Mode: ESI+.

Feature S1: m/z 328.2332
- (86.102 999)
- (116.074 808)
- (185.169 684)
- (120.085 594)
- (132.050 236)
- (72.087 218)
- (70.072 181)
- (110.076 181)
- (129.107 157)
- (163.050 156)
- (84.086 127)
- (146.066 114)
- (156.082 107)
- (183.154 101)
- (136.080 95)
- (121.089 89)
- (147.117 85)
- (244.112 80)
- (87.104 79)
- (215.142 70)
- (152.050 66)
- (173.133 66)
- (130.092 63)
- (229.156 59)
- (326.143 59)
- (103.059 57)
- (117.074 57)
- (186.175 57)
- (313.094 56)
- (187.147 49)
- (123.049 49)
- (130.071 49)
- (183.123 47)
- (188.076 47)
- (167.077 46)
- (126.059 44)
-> Ion formula probably C14H34NO7+. This spectrum alone may not be enough to confirm it. Some main peaks are unassigned, so the spectrum may be mixed. RT = 2.9 min

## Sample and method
Sample origin: Mus musculus
MS platform: impact
Treatment: Trypanosoma cruzi infection (CL+Luc)
Latitude and longitude as deposited: 32.84 N, 117.26 W
Time: day 17 post-infection
Health: Chagas disease (infected)
Extract: 50% methanol
Method: LC-MS C18 positive ESI, maXis Impact
Material: feces
Infection phase: post
Tags: Chagas, fecal, Trypanosoma cruzi
